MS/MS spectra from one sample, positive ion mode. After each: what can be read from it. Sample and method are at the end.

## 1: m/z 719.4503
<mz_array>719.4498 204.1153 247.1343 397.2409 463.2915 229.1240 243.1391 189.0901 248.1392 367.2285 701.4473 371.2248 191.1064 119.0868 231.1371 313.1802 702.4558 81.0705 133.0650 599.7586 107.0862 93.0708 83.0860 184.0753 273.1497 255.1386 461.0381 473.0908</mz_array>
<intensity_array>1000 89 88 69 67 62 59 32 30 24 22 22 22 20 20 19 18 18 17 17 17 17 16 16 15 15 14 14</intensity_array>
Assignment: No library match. No formula scored well. Fragments with one fitting formula: 107.0862 C8H11+, 83.0860 C6H11+, 81.0705 C6H9+. Elutes at 4.9 min.

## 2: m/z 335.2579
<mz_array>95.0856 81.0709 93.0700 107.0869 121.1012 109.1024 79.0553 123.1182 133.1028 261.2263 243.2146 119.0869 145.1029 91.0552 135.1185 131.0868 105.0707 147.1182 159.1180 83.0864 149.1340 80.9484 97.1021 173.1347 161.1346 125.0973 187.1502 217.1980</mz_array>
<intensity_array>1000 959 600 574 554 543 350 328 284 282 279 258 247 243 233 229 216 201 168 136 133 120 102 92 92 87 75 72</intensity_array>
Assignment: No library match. No formula scored well. Fragments with one fitting formula: 121.1012 C9H13+, 105.0707 C8H9+, 97.1021 C7H13+, 95.0856 C7H11+, 93.0700 C7H9+, 83.0864 C6H11+. Elutes at 4.5 min.

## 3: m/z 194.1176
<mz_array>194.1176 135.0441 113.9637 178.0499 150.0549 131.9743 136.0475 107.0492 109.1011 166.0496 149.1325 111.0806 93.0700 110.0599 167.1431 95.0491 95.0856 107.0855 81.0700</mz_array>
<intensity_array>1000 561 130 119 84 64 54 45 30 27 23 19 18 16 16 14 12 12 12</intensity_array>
<assignment>"C11H16NO2+ precursor" "C8H7O2+ (C3H9N lost)" "" "" "C8H8NO2+ (C3H8 lost)" "" "" "C7H7O+ (C4H9NO lost)" "C8H13+ (C3H3NO2 lost)" "" "" "" "" "" "" "" "" "" ""</assignment>
Assignment: C11H16NO2+; most likely C11H15NO2 as [M+H]+. No structure assigned. Confidence 0.73. Elutes at 4.6 min.

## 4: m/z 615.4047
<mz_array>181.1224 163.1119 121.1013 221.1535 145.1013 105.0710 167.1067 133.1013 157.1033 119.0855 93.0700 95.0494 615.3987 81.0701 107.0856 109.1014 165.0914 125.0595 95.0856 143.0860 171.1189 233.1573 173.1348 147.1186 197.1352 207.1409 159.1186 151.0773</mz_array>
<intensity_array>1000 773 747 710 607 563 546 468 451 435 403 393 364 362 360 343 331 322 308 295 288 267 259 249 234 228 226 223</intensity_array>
<assignment>"C11H17O2+" "C11H15O+" "C9H13+" "C14H21O2+" "C11H13+" "" "C10H15O2+" "C10H13+" "" "C9H11+" "C7H9+" "C6H7O+" "C40H55O5+ precursor" "C6H9+" "C8H11+" "C8H13+" "C10H13O2+" "C7H9O2+" "C7H11+" "C11H11+" "" "" "" "" "" "" "" ""</assignment>
Assignment: Ion formula probably C40H55O5+. Confidence 0.68. Elutes at 5.0 min.

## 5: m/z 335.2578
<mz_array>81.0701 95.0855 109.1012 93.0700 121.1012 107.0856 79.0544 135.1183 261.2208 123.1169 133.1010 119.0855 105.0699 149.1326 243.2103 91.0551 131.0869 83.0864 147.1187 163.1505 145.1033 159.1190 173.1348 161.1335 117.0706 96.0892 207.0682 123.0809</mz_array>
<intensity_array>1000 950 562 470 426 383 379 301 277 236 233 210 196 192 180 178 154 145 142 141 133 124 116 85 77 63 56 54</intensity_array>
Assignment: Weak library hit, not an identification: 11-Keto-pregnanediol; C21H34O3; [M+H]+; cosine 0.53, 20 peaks. Tentative formulas, best first: C21H35O3+ 0.80. Under C21H35O3+: fragments: 261.2208 C18H29O+, 243.2103 C18H27+, 149.1326 C11H17+, 133.1010 C10H13+, 123.1169 C9H15+, 123.0809 C8H11O+, 121.1012 C9H13+, 119.0855 C9H11+, 117.0706 C9H9+, 109.1012 C8H13+, 107.0856 C8H11+, 105.0699 C8H9+, 95.0855 C7H11+, 93.0700 C7H9+, 91.0551 C7H7+, 83.0864 C6H11+, 81.0701 C6H9+, 79.0544 C6H7+. Elutes at 4.8 min.

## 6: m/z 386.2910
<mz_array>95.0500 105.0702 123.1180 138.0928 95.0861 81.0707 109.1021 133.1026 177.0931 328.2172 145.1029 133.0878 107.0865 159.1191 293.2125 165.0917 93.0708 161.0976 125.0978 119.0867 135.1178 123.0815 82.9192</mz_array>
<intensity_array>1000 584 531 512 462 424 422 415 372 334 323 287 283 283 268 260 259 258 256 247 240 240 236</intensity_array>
<assignment>"C6H7O+" "C8H9+" "" "" "C7H11+" "C6H9+" "C8H13+" "" "" "" "" "" "C8H11+" "" "C18H29O3+ (C3H11NO2 lost)" "C10H13O2+" "C7H9+" "" "" "" "C10H15+" "" ""</assignment>
Assignment: Ion formula probably C21H40NO5+. Confidence 0.76. Elutes at 4.7 min.
Chance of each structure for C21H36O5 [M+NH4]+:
  Carboprost, CCCCCC(C)(O)C=CC1C(O)CC(O)C1CC=CCCCC(=O)O: 0.17
  Beta-Cortol, CC12CCC(O)CC1CCC1C2C(O)CC2(C)C1CCC2(O)C(O)CO: 0.04
  CC12CCC(O)CC1CCC1C2CC(O)C2(C)C1CCC2(O)C(O)CO: 0.04
  something else: 0.75

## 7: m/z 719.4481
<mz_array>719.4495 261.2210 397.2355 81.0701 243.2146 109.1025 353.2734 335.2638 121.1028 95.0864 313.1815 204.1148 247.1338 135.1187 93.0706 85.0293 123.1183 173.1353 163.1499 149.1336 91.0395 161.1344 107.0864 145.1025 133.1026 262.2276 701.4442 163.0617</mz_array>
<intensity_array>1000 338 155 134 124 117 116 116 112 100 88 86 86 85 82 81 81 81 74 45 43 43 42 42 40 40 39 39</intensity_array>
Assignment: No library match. No formula scored well. Fragments with one fitting formula: 107.0864 C8H11+, 95.0864 C7H11+, 93.0706 C7H9+, 91.0395 C3H7O3+, 85.0293 C4H5O2+, 81.0701 C6H9+. Elutes at 4.8 min.

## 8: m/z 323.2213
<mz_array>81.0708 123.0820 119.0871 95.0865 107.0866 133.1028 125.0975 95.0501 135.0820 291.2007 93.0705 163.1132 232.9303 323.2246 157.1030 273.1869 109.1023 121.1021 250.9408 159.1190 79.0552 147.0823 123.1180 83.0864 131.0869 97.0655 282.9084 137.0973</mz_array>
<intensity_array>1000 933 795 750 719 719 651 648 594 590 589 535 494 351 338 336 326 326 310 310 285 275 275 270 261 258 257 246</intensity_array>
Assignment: Ion formula C19H31O4+; adduct and structure open. This scan alone may not settle the call. Elutes at 4.5 min.

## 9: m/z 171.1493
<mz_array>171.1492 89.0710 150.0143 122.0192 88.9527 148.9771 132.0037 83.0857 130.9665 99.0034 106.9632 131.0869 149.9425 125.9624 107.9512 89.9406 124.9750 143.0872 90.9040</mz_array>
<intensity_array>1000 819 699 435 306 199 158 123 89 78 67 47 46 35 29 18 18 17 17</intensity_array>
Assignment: Ion formula probably C9H19N2O+. The call may need more than this one scan. Elutes at 4.6 min.

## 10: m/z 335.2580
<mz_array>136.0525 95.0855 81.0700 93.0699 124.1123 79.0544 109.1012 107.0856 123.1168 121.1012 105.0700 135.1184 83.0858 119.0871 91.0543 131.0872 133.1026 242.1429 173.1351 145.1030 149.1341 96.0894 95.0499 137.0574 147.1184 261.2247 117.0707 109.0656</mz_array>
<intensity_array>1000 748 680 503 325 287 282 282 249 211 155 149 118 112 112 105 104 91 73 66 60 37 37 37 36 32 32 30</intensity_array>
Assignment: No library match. No formula scored well. Fragments with one fitting formula: 124.1123 C8H14N+, 123.1168 C9H15+, 121.1012 C9H13+, 109.1012 C8H13+, 107.0856 C8H11+, 105.0700 C8H9+, 95.0855 C7H11+, 93.0699 C7H9+, 91.0543 C7H7+, 83.0858 C6H11+, 81.0700 C6H9+, 79.0544 C6H7+. Elutes at 4.7 min.

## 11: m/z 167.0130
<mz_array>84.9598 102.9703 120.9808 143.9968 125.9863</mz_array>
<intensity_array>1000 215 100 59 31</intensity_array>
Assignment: Likely inorganic or metal-containing ion. Confidence 0.80. Elutes at 4.6 min.

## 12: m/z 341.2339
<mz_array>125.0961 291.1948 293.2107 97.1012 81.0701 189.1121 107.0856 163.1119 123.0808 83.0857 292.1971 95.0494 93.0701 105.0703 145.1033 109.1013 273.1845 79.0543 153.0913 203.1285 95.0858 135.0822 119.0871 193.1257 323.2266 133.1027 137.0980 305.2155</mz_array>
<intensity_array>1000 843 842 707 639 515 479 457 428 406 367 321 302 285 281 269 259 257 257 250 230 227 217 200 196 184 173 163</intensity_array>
<assignment>"C8H13O+" "C18H27O3+ (CH6O2 lost)" "C18H29O3+ (CH4O2 lost)" "C7H13+" "C6H9+" "C9H17O4+ (C10H16O lost)" "C8H11+" "C11H15O+ (C8H18O4 lost)" "C8H11O+" "C6H11+" "" "C6H7O+" "C7H9+" "C8H9+" "" "C8H13+" "C18H25O2+ (CH8O3 lost)" "C6H7+" "C9H13O2+ (C10H20O3 lost)" "C10H19O4+ (C9H14O lost)" "C7H11+" "" "" "" "" "" "" ""</assignment>
Assignment: C19H33O5+; most likely C19H32O5 as [M+H]+. No structure assigned. Confidence 0.81. Elutes at 4.7 min.

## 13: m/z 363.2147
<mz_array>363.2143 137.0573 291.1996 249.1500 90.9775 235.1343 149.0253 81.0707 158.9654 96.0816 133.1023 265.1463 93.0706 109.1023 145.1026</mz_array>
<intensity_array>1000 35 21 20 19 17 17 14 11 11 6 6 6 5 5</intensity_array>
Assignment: Ion formula C19H32NaO5+; adduct and structure open. This scan alone may not settle the call. Elutes at 4.7 min.

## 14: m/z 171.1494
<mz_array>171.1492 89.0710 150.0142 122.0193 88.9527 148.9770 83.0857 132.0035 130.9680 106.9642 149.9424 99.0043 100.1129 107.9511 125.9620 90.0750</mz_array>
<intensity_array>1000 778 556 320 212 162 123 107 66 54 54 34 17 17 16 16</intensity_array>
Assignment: Ion formula probably C9H19N2O+. This scan alone may not settle the call. Elutes at 4.7 min.

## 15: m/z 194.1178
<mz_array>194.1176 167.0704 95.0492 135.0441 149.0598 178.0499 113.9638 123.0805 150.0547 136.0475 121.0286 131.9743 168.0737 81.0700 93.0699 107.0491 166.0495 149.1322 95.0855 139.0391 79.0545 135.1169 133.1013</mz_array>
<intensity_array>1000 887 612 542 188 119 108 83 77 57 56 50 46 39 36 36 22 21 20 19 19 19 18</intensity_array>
<assignment>"C11H16NO2+ precursor" "" "C6H7O+ (C5H9NO lost)" "C8H7O2+ (C3H9N lost)" "C9H9O2+ (C2H7N lost)" "" "" "C8H11O+ (C3H5NO lost)" "C8H8NO2+ (C3H8 lost)" "" "C7H5O2+ (C4H11N lost)" "" "" "C6H9+ (C5H7NO2 lost)" "C7H9+ (C4H7NO2 lost)" "C7H7O+ (C4H9NO lost)" "" "" "" "" "" "" ""</assignment>
Assignment: Ion formula C11H16NO2+; adduct and structure open. Confidence 0.92. Elutes at 4.9 min.

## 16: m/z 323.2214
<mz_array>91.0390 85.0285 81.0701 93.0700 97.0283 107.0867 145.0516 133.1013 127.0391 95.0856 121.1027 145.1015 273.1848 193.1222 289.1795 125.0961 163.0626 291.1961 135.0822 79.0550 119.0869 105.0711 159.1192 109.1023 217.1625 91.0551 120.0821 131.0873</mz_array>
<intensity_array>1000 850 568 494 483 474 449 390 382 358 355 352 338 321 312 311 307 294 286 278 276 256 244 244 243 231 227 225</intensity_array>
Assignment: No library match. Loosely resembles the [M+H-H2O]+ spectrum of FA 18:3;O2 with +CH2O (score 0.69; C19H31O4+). Tentative formulas, best first: C19H31O4+ 0.42. Losses from the precursor: CH4O to 291.1961. Fragments with one fitting formula: 145.1015 C11H13+, 133.1013 C10H13+, 127.0391 C6H7O3+, 95.0856 C7H11+, 93.0700 C7H9+, 91.0551 C7H7+, 91.0390 C3H7O3+, 85.0285 C4H5O2+, 81.0701 C6H9+, 79.0550 C6H7+. Elutes at 4.8 min.

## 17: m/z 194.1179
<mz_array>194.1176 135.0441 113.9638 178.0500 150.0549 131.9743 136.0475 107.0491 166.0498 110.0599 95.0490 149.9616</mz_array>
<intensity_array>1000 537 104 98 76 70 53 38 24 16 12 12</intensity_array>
<assignment>"C11H16NO2+ precursor" "C8H7O2+ (C3H9N lost)" "" "" "C8H8NO2+ (C3H8 lost)" "" "" "C7H7O+ (C4H9NO lost)" "" "" "" ""</assignment>
Assignment: C11H16NO2+; most likely C11H15NO2 as [M+H]+. No structure assigned. Confidence 0.74. Elutes at 4.5 min.

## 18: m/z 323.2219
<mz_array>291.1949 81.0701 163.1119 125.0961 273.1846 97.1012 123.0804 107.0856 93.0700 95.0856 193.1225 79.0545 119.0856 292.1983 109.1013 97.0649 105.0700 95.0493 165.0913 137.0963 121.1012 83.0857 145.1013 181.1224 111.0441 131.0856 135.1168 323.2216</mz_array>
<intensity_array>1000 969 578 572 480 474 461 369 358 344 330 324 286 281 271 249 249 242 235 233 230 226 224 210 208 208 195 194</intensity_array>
<assignment>"C18H27O3+ (CH4O lost)" "C6H9+" "C11H15O+ (C8H16O3 lost)" "C8H13O+ (C11H18O3 lost)" "C18H25O2+ (CH6O2 lost)" "C7H13+" "C8H11O+" "C8H11+" "C7H9+" "C7H11+" "C12H17O2+ (C7H14O2 lost)" "C6H7+" "C9H11+" "" "C8H13+" "C6H9O+" "C8H9+" "C6H7O+" "C10H13O2+ (C9H18O2 lost)" "C9H13O+ (C10H18O3 lost)" "C9H13+" "C6H11+" "C11H13+ (C8H18O4 lost)" "C11H17O2+ (C8H14O2 lost)" "C6H7O2+" "C10H11+ (C9H20O4 lost)" "C10H15+ (C9H16O4 lost)" "C19H31O4+ precursor"</assignment>
Assignment: A weak lead: FA 18:4;O2 methyl ester, C19H30O4, [M+H]+. Confidence 0.67. Elutes at 4.7 min.

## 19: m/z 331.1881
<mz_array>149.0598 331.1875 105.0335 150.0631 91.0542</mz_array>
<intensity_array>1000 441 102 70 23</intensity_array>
<assignment>"C9H9O2+ (C9H19NaO2 lost)" "C18H28NaO4+ precursor" "C7H5O+" "" ""</assignment>
Assignment: [M+Na]+ of C18H28O4; best candidate, uncertain: 2-(2-heptoxyethoxy)ethyl benzoate, CCCCCCCOCCOCCOC(=O)c1ccccc1. Confidence 0.57. Elutes at 5.0 min.
Chance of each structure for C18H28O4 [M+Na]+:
  2-(2-heptoxyethoxy)ethyl benzoate, CCCCCCCOCCOCCOC(=O)c1ccccc1: 0.57
  something else: 0.43

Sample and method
Species: Zea mays with Bacillus subtilis
Acquired on: Q-Exactive
Preparation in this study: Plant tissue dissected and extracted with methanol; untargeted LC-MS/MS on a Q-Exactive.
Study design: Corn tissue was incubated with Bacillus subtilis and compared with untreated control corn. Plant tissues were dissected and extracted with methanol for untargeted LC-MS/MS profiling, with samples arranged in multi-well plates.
Material: corn plant tissue
Extract: methanol
Treatment: Bacillus subtilis inoculation
Title: Corn-Bacillus Interaction V
